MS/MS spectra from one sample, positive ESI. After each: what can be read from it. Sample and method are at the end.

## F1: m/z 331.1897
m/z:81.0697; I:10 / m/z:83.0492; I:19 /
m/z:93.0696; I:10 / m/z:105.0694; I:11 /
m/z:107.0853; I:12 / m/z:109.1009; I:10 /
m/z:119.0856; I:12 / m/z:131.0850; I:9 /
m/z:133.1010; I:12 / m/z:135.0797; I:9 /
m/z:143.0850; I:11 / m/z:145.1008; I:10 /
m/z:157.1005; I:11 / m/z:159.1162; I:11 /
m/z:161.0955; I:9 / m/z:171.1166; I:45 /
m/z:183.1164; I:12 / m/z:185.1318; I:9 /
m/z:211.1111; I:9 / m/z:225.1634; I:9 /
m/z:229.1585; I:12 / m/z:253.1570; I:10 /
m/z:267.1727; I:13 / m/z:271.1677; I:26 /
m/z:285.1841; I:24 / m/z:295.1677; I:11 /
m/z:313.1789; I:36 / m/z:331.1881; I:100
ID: By mass alone: 171.1166 C13H15+, 161.0955 C11H13O+, 159.1162 C12H15+, 157.1005 C12H13+, 143.0850 C11H11+, 131.0850 C10H11+, 119.0856 C9H11+, 109.1009 C8H13+, 107.0853 C8H11+, 105.0694 C8H9+, 93.0696 C7H9+, 83.0492 C5H7O+, 81.0697 C6H9+. No formula scored well. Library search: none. Retention time: 544 s.

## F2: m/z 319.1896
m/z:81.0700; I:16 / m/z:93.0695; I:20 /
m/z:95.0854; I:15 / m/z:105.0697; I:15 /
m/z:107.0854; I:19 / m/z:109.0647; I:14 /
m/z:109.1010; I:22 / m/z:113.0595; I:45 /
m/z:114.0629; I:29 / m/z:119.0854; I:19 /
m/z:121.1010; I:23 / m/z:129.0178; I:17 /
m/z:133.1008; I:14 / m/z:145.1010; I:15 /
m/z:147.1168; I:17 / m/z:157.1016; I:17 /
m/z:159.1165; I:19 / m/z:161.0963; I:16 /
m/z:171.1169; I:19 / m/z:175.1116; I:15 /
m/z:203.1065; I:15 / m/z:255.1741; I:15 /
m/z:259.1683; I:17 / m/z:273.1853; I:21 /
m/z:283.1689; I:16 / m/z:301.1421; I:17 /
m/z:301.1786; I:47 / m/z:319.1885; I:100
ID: By mass alone: 171.1169 C13H15+, 159.1165 C12H15+, 147.1168 C11H15+, 121.1010 C9H13+, 119.0854 C9H11+, 113.0595 C6H9O2+, 109.1010 C8H13+, 109.0647 C7H9O+, 107.0854 C8H11+, 105.0697 C8H9+, 95.0854 C7H11+, 93.0695 C7H9+, 81.0700 C6H9+. No formula scored well. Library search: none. Retention time: 546 s.

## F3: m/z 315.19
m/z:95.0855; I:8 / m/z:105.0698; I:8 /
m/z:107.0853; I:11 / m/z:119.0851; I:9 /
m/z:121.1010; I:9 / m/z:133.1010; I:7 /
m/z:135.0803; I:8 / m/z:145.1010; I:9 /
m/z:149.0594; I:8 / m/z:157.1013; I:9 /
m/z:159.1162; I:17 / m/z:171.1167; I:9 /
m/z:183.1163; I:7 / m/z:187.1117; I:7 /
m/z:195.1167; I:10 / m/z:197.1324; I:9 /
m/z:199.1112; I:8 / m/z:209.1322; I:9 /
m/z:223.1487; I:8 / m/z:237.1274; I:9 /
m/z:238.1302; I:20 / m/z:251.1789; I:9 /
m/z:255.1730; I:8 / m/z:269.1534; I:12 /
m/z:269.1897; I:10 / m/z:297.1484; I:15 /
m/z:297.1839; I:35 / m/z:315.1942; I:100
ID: By mass alone: 171.1167 C13H15+, 159.1162 C12H15+, 157.1013 C12H13+, 135.0803 C9H11O+, 121.1010 C9H13+, 119.0851 C9H11+, 107.0853 C8H11+, 105.0698 C8H9+, 95.0855 C7H11+. No formula scored well. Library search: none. Retention time: 547 s.

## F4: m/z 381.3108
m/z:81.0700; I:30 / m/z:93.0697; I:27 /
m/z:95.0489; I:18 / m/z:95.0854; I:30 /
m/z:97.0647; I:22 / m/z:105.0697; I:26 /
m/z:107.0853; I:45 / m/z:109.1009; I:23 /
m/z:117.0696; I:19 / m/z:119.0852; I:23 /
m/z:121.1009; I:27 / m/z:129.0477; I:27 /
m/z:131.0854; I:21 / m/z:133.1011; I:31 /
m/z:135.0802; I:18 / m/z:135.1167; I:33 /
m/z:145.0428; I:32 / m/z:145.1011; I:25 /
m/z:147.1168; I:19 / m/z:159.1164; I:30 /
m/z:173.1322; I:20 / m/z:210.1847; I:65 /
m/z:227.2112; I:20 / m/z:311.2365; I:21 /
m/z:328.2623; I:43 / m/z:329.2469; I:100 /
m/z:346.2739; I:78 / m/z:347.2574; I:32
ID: By mass alone: 173.1322 C13H17+, 159.1164 C12H15+, 147.1168 C11H15+, 135.1167 C10H15+, 135.0802 C9H11O+, 131.0854 C10H11+, 121.1009 C9H13+, 119.0852 C9H11+, 117.0696 C9H9+, 109.1009 C8H13+, 107.0853 C8H11+, 105.0697 C8H9+, 97.0647 C6H9O+, 95.0854 C7H11+, 95.0489 C6H7O+, 93.0697 C7H9+, 81.0700 C6H9+. No formula scored well. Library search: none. Retention time: 548 s.

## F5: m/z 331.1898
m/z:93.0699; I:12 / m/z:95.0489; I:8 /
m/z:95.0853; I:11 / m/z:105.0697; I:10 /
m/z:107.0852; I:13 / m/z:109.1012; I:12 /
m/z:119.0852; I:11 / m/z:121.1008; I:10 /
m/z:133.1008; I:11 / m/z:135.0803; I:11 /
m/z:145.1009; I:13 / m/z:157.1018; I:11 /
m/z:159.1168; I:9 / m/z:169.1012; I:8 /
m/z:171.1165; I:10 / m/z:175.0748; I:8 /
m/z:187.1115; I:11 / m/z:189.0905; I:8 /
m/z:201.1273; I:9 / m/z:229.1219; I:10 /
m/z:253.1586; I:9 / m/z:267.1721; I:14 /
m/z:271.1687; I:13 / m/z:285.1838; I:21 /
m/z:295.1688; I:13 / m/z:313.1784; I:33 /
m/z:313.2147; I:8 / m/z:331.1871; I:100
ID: By mass alone: 171.1165 C13H15+, 169.1012 C13H13+, 159.1168 C12H15+, 135.0803 C9H11O+, 121.1008 C9H13+, 119.0852 C9H11+, 109.1012 C8H13+, 107.0852 C8H11+, 105.0697 C8H9+, 95.0853 C7H11+, 95.0489 C6H7O+, 93.0699 C7H9+. No formula scored well. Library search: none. Retention time: 550 s.

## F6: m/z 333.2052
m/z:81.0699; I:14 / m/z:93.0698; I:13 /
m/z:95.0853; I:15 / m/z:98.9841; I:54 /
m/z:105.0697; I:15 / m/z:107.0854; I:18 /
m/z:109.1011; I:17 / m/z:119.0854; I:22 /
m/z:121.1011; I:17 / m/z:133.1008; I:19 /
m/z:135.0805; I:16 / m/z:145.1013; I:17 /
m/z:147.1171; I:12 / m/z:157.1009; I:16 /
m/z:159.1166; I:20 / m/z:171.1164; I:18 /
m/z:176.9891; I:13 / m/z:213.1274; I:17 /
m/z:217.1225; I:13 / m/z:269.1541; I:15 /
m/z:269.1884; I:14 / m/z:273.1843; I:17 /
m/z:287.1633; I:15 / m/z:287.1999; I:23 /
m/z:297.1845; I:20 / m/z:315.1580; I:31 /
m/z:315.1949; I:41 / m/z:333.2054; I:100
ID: By mass alone: 171.1164 C13H15+, 159.1166 C12H15+, 157.1009 C12H13+, 147.1171 C11H15+, 135.0805 C9H11O+, 121.1011 C9H13+, 119.0854 C9H11+, 109.1011 C8H13+, 107.0854 C8H11+, 105.0697 C8H9+, 95.0853 C7H11+, 93.0698 C7H9+, 81.0699 C6H9+. No formula scored well. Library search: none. Retention time: 556 s.

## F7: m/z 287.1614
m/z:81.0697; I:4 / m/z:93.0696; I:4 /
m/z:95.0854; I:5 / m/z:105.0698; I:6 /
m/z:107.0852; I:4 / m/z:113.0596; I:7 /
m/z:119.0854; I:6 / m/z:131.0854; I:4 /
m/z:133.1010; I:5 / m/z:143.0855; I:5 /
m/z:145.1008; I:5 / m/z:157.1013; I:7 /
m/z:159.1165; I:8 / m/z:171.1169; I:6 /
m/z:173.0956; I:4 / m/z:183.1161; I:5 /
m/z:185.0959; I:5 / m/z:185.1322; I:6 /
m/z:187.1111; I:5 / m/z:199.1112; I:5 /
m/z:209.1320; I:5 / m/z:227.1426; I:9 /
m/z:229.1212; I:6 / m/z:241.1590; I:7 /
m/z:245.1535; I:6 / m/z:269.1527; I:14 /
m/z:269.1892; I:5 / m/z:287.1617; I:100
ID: By mass alone: 159.1165 C12H15+, 131.0854 C10H11+, 119.0854 C9H11+, 113.0596 C6H9O2+, 107.0852 C8H11+, 105.0698 C8H9+, 95.0854 C7H11+, 93.0696 C7H9+, 81.0697 C6H9+. No formula scored well. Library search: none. Retention time: 561 s.

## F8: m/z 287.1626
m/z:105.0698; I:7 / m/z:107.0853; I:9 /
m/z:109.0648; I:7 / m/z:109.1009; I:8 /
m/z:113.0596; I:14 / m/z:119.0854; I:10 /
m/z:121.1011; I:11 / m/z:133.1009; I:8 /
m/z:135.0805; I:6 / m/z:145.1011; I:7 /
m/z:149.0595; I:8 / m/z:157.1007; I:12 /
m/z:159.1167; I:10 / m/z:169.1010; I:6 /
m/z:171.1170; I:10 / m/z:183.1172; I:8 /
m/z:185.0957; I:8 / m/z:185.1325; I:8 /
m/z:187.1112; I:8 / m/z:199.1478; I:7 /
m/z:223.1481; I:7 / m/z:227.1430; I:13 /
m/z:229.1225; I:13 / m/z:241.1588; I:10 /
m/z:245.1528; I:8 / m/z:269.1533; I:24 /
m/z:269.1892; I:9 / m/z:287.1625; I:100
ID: By mass alone: 171.1170 C13H15+, 169.1010 C13H13+, 159.1167 C12H15+, 157.1007 C12H13+, 135.0805 C9H11O+, 121.1011 C9H13+, 119.0854 C9H11+, 113.0596 C6H9O2+, 109.1009 C8H13+, 109.0648 C7H9O+, 107.0853 C8H11+, 105.0698 C8H9+. No formula scored well. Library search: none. Retention time: 569 s.

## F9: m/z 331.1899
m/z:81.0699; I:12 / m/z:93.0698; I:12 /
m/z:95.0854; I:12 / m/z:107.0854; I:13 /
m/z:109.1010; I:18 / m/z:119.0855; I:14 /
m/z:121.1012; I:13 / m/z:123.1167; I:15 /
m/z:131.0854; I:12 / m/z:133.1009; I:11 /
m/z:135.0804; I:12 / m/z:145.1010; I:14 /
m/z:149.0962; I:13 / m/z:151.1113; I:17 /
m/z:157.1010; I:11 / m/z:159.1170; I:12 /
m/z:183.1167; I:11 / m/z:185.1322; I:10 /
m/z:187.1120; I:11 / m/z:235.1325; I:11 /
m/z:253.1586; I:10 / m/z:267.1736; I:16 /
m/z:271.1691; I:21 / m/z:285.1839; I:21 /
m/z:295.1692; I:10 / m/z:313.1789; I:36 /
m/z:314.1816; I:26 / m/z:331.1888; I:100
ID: By mass alone: 159.1170 C12H15+, 157.1010 C12H13+, 151.1113 C10H15O+, 149.0962 C10H13O+, 135.0804 C9H11O+, 131.0854 C10H11+, 123.1167 C9H15+, 121.1012 C9H13+, 119.0855 C9H11+, 109.1010 C8H13+, 107.0854 C8H11+, 95.0854 C7H11+, 93.0698 C7H9+, 81.0699 C6H9+. No formula scored well. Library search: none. Retention time: 570 s.

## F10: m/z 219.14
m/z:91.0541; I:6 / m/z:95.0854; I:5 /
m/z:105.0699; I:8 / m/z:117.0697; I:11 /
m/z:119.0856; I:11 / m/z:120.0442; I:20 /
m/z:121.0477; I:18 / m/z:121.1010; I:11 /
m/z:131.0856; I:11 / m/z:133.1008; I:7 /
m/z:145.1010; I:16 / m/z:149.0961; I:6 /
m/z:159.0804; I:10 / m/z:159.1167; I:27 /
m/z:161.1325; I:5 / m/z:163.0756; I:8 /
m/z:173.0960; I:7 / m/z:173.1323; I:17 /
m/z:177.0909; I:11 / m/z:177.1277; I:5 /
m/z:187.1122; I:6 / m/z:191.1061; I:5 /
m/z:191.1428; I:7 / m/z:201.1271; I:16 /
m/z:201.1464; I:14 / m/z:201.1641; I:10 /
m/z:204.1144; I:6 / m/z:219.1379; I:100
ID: By mass alone: 149.0961 C10H13O+, 131.0856 C10H11+, 119.0856 C9H11+. No formula scored well. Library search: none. Retention time: 574 s.

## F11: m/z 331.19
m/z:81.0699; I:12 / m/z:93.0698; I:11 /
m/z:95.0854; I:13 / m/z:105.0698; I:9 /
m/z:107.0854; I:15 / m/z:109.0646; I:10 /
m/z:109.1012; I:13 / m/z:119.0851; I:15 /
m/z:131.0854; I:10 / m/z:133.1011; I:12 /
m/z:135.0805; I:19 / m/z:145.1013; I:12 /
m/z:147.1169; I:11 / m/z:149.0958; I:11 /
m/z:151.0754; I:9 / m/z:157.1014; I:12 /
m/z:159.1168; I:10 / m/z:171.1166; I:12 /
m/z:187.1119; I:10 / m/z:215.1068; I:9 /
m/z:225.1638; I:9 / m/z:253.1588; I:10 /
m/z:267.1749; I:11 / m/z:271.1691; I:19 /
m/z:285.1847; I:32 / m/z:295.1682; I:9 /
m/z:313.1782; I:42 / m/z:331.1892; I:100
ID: By mass alone: 171.1166 C13H15+, 159.1168 C12H15+, 157.1014 C12H13+, 151.0754 C9H11O2+, 149.0958 C10H13O+, 147.1169 C11H15+, 135.0805 C9H11O+, 131.0854 C10H11+, 119.0851 C9H11+, 109.1012 C8H13+, 109.0646 C7H9O+, 107.0854 C8H11+, 105.0698 C8H9+, 95.0854 C7H11+, 93.0698 C7H9+, 81.0699 C6H9+. No formula scored well. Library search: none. Retention time: 576 s.

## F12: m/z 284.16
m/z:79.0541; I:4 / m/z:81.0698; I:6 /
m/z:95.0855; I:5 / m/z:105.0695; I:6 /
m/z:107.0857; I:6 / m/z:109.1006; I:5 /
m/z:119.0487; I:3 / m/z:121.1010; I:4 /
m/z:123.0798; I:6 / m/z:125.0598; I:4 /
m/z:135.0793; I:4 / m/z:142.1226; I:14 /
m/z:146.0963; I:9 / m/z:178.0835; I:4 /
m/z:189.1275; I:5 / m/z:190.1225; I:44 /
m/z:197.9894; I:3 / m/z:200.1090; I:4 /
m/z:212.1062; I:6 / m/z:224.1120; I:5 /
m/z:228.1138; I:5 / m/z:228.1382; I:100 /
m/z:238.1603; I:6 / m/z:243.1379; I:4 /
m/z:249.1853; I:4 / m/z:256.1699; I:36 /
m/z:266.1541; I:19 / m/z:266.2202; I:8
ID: By mass alone: 146.0963 C10H12N+, 142.1226 C8H16NO+, 123.0798 C8H11O+, 107.0857 C8H11+, 105.0695 C8H9+, 81.0698 C6H9+. No formula scored well. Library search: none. Retention time: 582 s.

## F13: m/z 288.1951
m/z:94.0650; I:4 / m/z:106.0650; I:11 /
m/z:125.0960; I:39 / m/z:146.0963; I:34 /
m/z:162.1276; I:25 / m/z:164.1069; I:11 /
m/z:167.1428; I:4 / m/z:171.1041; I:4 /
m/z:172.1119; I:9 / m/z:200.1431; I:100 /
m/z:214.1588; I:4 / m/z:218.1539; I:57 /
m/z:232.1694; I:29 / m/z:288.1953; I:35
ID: By mass alone: 172.1119 C12H14N+, 164.1069 C10H14NO+, 162.1276 C11H16N+, 146.0963 C10H12N+, 125.0960 C8H13O+, 106.0650 C7H8N+. No formula scored well. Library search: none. Retention time: 586 s.

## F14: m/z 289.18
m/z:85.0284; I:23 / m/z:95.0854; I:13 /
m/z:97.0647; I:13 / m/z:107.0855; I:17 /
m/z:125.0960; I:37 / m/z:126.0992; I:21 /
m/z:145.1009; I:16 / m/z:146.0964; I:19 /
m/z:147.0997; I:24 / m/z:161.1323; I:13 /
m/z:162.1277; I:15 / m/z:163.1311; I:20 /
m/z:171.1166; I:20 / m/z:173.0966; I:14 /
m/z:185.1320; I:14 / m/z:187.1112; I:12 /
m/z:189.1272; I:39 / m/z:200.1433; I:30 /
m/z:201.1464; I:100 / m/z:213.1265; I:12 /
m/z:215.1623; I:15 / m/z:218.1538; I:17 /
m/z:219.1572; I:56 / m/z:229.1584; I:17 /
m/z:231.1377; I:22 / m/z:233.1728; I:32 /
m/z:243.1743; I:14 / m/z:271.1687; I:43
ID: By mass alone: 171.1166 C13H15+, 161.1323 C12H17+, 125.0960 C8H13O+, 107.0855 C8H11+, 97.0647 C6H9O+, 95.0854 C7H11+, 85.0284 C4H5O2+. No formula scored well. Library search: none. Retention time: 586 s.

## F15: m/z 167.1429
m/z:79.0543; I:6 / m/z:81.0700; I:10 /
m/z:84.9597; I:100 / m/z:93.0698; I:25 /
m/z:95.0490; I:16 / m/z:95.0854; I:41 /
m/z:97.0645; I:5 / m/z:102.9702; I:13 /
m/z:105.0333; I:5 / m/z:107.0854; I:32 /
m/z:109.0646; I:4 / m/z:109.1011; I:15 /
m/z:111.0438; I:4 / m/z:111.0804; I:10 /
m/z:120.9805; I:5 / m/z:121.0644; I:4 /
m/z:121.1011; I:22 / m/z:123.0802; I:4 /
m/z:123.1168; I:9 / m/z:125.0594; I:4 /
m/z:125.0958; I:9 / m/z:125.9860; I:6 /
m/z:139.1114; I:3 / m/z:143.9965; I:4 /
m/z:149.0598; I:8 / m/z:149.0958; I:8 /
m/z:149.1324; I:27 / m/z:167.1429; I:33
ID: By mass alone: 149.1324 C11H17+, 125.0958 C8H13O+, 123.1168 C9H15+, 121.1011 C9H13+, 111.0804 C7H11O+, 109.1011 C8H13+, 107.0854 C8H11+, 95.0854 C7H11+, 95.0490 C6H7O+, 93.0698 C7H9+, 81.0700 C6H9+, 79.0543 C6H7+. No formula scored well. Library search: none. Retention time: 589 s.
